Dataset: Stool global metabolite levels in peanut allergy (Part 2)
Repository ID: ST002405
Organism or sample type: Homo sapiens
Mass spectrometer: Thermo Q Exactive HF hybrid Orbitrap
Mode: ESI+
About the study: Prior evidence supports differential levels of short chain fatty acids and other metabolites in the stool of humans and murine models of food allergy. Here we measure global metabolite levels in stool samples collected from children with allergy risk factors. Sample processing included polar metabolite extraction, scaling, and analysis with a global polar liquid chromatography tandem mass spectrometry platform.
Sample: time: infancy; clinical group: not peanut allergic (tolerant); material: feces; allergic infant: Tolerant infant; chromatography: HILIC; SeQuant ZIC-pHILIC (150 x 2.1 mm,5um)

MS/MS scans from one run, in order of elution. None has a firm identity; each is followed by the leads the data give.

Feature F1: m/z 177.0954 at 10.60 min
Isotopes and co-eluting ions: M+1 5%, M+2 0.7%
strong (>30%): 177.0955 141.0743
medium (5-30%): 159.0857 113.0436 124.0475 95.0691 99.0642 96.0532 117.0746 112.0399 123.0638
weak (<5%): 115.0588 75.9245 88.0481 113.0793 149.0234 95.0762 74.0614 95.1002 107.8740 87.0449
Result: Ion formula probably C7H14NO4+. The selected precursor is its M+1 isotope peak.

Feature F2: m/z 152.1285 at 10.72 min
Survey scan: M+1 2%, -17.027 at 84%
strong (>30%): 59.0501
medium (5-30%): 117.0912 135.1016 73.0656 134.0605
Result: Ion formula probably C6H18NO3+. This spectrum alone may not be enough to confirm it. (p = 0.84).
Peak formulas, by exact mass: 59.0501 C3H7O+ (loss of C3H11NO2) | 73.0656 C4H9O+ (loss of C2H9NO2) | 117.0912 C6H13O2+ (loss of H2O + NH3) | 135.1016 C6H15O3+ (loss of NH3)

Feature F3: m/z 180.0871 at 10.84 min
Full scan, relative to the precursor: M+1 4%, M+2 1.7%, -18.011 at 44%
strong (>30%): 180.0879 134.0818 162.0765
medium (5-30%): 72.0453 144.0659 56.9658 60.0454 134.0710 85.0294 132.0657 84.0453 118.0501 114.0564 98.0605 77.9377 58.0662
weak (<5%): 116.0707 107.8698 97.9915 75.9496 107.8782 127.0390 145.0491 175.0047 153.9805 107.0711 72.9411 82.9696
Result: C6H14NO5+; most likely C6H13NO5 as [M+H]+. No structure assigned. (p = 0.74).
Ranked candidates for C6H13NO5 [M+H]+: Glucosamine, NC1C(O)OC(CO)C(O)C1O (0.28) | 2-amino-3,4,5,6-tetrahydroxyhexanal, NC(C=O)C(O)C(O)C(O)CO (0.18) | Kanosamine, NC(C(O)C=O)C(O)C(O)CO (0.07) | none of these (0.47)
Peak formulas, by exact mass: 58.0662 C3H8N+ | 60.0454 C2H6NO+ | 72.0453 C3H6NO+ | 84.0453 C4H6NO+ (loss of C2H8O4) | 85.0294 C4H5O2+ (loss of C2H9NO3) | 98.0605 C5H8NO+ (loss of CH6O4) | 107.0711 C4H11O3+ (loss of C2H3NO2) | 116.0707 C5H10NO2+ (loss of CH2O2 + H2O) | 118.0501 C4H8NO3+ (loss of C2H6O2) | 127.0390 C6H7O3+ (loss of 2 H2O + NH3) | 132.0657 C5H10NO3+ (loss of CH4O2) | 134.0818 C5H12NO3+ (loss of CH2O2) | 144.0659 C6H10NO3+ (loss of 2 H2O) | 145.0491 C6H9O4+ (loss of H2O + NH3) | 162.0765 C6H12NO4+ (loss of H2O) | 180.0879 precursor

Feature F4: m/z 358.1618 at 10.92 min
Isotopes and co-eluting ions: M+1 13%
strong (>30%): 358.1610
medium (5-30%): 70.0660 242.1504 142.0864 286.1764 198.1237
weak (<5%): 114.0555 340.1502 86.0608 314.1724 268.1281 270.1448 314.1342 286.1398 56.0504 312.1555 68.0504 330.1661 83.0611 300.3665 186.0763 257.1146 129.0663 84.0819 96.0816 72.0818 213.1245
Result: Neutral losses: CO2 to 314.1724. Ranked ion formulas (unconfirmed): C15H24N3O7+ (89% of fragment height). If right, neutral C15H23N3O7, [M+H]+. If C15H24N3O7+: peaks explained: 340.1502 C15H22N3O6+, 330.1661 C14H24N3O6+, 314.1724 C14H24N3O5+, 314.1342 C13H20N3O6+, 312.1555 C14H22N3O5+, 286.1764 C13H24N3O4+, 286.1398 C12H20N3O5+, 270.1448 C12H20N3O4+, 257.1146 C11H17N2O5+, 242.1504 C11H20N3O3+, 213.1245 C10H17N2O3+, 198.1237 C9H16N3O2+, 186.0763 C8H12NO4+, 142.0864 C7H12NO2+, 129.0663 C5H9N2O2+, 114.0555 C5H8NO2+, 96.0816 C6H10N+, 86.0608 C4H8NO+, 84.0819 C5H10N+, 83.0611 C4H7N2+, 72.0818 C4H10N+, 70.0660 C4H8N+, 68.0504 C4H6N+, 56.0504 C3H6N+.

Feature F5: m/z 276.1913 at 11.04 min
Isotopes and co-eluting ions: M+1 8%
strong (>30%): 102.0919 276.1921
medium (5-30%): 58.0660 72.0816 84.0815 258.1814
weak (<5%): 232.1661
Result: C12H26N3O4+; most likely C12H25N3O4 as [M+H]+. No structure assigned. (p = 0.71).
Peak formulas, by exact mass: 58.0660 C3H8N+ | 72.0816 C4H10N+ | 84.0815 C5H10N+ | 102.0919 C5H12NO+ | 232.1661 C10H22N3O3+ (loss of C2H4O) | 258.1814 C12H24N3O3+ (loss of H2O) | 276.1921 precursor

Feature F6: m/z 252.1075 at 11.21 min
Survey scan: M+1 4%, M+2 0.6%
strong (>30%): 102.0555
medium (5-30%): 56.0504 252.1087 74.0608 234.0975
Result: C9H18NO7+; most likely C9H17NO7 as [M+H]+. No structure assigned. Class: Carboxylic acids and derivatives. (p = 0.71).
Ranked candidates for C9H17NO7 [M+H]+: N-(1-Deoxy-1-fructosyl)alanine, CC(NCC1(O)OC(CO)C(O)C1O)C(=O)O (0.23) | CC(O)C(N)C(=O)OC1OCC(O)C(O)C1O (0.12) | N-(1-deoxy-fructopyranos-1-yl)-alanine betaine, CC(NCC1(O)OCC(O)C(O)C1O)C(=O)O (0.10) | O=C(O)CCNCC1OC(O)(CO)C(O)C1O (0.10) | none of these (0.45)
Peak formulas, by exact mass: 56.0504 C3H6N+ | 74.0608 C3H8NO+ | 102.0555 C4H8NO2+ | 234.0975 C9H16NO6+ (loss of H2O) | 252.1087 precursor

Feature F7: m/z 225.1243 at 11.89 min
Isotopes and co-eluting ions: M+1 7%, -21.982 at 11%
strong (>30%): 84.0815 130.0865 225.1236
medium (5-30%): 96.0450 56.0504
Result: Ion formula C11H17N2O3+; adduct and structure open. Class: Carboxylic acids and derivatives. (p = 1.00).
Ranked candidates: 2-amino-6-(3-hydroxypyridin-1-ium-1-yl)hexanoic acid, NC(CCCC[n+]1cccc(O)c1)C(=O)O as [M]+ (0.30) | NC(CCCCn1ccc(=O)cc1)C(=O)O as [M+H]+ (in silico) (0.04) | none of these (0.66)
Peak formulas, by exact mass: 56.0504 C3H6N+ | 84.0815 C5H10N+ | 96.0450 C5H6NO+ | 130.0865 C6H12NO2+ (loss of C5H5NO) | 225.1236 precursor

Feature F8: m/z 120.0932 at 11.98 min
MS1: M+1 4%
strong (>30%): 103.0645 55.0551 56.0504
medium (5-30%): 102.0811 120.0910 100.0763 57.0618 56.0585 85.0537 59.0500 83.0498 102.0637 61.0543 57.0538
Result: Ion formula C5H12NO2+; adduct and structure open. The selected precursor is its M+2 isotope peak.

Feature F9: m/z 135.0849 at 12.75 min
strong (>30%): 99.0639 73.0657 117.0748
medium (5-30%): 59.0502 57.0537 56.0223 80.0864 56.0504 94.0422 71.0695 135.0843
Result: Neutral losses: H2O to 117.0748, 2 H2O to 99.0639. By mass alone: 73.0657 C4H9O+. The spectrum may be mixed.

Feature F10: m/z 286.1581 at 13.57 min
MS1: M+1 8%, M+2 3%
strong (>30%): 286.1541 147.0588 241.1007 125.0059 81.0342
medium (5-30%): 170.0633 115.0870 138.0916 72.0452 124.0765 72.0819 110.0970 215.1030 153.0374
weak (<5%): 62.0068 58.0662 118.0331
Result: Neutral losses: C2H7N to 241.1007. By mass alone: 138.0916 C8H12NO+, 124.0765 C7H10NO+, 115.0870 C5H11N2O+, 110.0970 C7H12N+, 81.0342 C5H5O+, 72.0452 C3H6NO+. Ranked ion formulas (unconfirmed): C13H24N3O2S+ (85% of fragment height).

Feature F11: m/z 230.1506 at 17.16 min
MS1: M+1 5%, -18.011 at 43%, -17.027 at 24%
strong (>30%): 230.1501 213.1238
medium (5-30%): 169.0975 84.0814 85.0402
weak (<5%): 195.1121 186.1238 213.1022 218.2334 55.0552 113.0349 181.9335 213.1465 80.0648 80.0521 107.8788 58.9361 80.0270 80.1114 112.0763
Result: Ion formula probably C10H20N3O3+. (p = 0.66).
Peak formulas, by exact mass: 55.0552 C4H7+ | 84.0814 C5H10N+ | 85.0402 C3H5N2O+ | 112.0763 C6H10NO+ | 113.0349 C4H5N2O2+ | 169.0975 C8H13N2O2+ (loss of C2H7NO) | 186.1238 C8H16N3O2+ (loss of C2H4O) | 213.1238 C10H17N2O3+ (loss of NH3) | 230.1501 precursor

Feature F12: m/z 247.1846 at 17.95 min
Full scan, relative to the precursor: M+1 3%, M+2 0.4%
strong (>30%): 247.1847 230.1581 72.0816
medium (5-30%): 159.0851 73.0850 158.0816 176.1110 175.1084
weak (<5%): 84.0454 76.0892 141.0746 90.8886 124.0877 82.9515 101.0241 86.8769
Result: C12H27N2OS+; most likely C12H26N2OS as [M+H]+. No structure assigned. (p = 0.79).
Ranked candidates for C12H26N2OS [M+H]+: NCCCCNC(=O)CCCCCCCS (in silico) (0.19) | none of these (0.81)
Peak formulas, by exact mass: 72.0816 C4H10N+ | 84.0454 C4H6NO+ | 159.0851 C8H15OS+ (loss of C4H12N2) | 176.1110 C8H18NOS+ (loss of C4H9N) | 230.1581 C12H24NOS+ (loss of NH3) | 247.1847 precursor

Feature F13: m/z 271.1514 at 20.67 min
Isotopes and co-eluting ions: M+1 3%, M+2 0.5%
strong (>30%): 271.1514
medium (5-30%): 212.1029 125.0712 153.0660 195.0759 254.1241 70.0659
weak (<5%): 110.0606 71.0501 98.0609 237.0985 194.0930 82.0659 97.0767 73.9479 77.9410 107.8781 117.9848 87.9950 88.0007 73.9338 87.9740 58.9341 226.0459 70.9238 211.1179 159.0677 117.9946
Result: C10H19N6O3+; most likely C10H18N6O3 as [M+H]+. No structure assigned. (p = 0.85).
Peak formulas, by exact mass: 70.0659 C4H8N+ | 71.0501 C4H7O+ | 82.0659 C5H8N+ | 97.0767 C5H9N2+ | 98.0609 C5H8NO+ | 110.0606 C6H8NO+ | 125.0712 C6H9N2O+ | 153.0660 C7H9N2O2+ | 159.0677 C8H7N4+ | 194.0930 C9H12N3O2+ (loss of CH7N3O) | 212.1029 C9H14N3O3+ (loss of CH5N3) | 254.1241 C10H16N5O3+ (loss of NH3) | 271.1514 precursor

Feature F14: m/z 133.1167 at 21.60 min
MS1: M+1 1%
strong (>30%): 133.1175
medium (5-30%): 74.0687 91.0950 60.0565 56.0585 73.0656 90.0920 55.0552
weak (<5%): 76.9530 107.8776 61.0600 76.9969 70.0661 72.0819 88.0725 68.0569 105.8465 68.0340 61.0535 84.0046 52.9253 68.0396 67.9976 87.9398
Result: Unknown.
